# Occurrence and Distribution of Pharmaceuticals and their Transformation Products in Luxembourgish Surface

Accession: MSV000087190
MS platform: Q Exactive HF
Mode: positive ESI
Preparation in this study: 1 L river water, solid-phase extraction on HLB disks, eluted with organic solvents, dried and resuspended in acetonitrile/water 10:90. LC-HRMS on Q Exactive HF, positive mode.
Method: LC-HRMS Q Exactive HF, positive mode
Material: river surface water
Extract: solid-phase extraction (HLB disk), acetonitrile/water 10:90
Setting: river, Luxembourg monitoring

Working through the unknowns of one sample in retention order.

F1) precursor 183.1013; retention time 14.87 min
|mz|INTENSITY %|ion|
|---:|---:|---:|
|89.0598|17|C4H9O2+ (C6H6O lost)|
|93.0699|29|C7H9+ (C3H6O3 lost)|
|98.9842|100||
|121.0648|65|C8H9O+ (C2H6O2 lost)|
|123.0803|23|C8H11O+ (C2H4O2 lost)|
|127.0154|91||
|137.0960|23|C9H13O+ (CH2O2 lost)|
|155.0467|33||
|165.0911|40|C10H13O2+ (H2O lost)|
|183.1019|43|C10H15O3+ precursor|
-> C10H15O3+; most likely C10H14O3 as [M+H]+. No structure assigned. (p = 0.81)

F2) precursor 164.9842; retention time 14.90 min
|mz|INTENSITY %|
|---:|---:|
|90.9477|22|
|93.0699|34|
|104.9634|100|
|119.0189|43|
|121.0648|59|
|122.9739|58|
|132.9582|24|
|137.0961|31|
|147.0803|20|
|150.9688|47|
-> Likely iron adduct ion: FeC3H9O4+. (p = 0.97)

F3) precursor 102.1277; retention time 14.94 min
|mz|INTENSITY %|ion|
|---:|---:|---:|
|56.0495|1||
|58.0652|6|C3H8N+ (C3H8 lost)|
|60.0444|1||
|60.0809|1|C3H10N+ (C3H6 lost)|
|72.0807|2|C4H10N+ (C2H6 lost)|
|74.0600|3||
|74.0964|12|C4H12N+ (C2H4 lost)|
|85.0284|1||
|102.1277|100|C6H16N+ precursor|
-> Likely Triethylamine, CCN(CC)CC (C6H15N, [M+H]+). (p = 0.76).
Possible structures for C6H15N [M+H]+ (probability): 76% Triethylamine, CCN(CC)CC | 24% none of these

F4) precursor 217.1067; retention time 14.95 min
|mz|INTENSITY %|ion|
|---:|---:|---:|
|83.0855|3|C6H11+|
|89.0598|6|C4H9O2+|
|101.0597|5|C5H9O2+|
|111.0440|20|C6H7O2+|
|129.0546|7|C6H9O3+ (C4H8O2 lost)|
|155.0702|50|C8H11O3+ (C2H6O2 lost)|
|157.1013|3||
|173.0808|40|C8H13O4+ (C2H4O lost)|
|199.0968|5|C10H15O4+ (H2O lost)|
|217.1054|100|C10H17O5+ precursor|
-> Tentatively Lactone G (AA-DEG), O=C1CCCCC(=O)OCCOCCO1 or a related isomer (C10H16O5, [M+H]+). (p = 0.60).
Possible structures for C10H16O5 [M+H]+ (probability): 46% Lactone G (AA-DEG), O=C1CCCCC(=O)OCCOCCO1 | 54% none of these

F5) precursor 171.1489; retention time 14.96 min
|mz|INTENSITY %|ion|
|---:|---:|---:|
|57.0700|4|C4H9+|
|72.0444|16|C3H6NO+ (C6H13N lost)|
|73.0284|4||
|83.0855|5|C6H11+ (C3H8N2O lost)|
|89.0709|41|C3H9N2O+ (C6H10 lost)|
|125.0961|4|C8H13O+ (CH6N2 lost)|
|143.0857|4||
|153.0911|4||
|157.0178|5||
|171.1490|100|C9H19N2O+ precursor|
-> [M+H]+ of C9H18N2O; best candidate, uncertain: 3-Cyclohexyl-1,1-dimethylurea, CN(C)C(=O)NC1CCCCC1. (p = 0.62).
Possible structures for C9H18N2O [M+H]+ (probability): 62% 3-Cyclohexyl-1,1-dimethylurea, CN(C)C(=O)NC1CCCCC1 | 38% none of these

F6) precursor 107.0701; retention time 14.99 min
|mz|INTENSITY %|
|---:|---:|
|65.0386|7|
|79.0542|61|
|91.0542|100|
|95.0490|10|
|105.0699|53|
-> The ion is C4H11O3+. A better scan would help confirm this.

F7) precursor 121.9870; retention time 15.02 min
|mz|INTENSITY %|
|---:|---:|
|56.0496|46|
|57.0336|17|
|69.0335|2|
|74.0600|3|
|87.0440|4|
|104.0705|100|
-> No annotation.

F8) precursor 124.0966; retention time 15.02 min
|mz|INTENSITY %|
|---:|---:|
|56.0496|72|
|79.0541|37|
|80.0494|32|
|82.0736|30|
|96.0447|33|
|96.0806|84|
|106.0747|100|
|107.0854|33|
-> Tentative composition C4H14NO3+. A better scan would help confirm this.
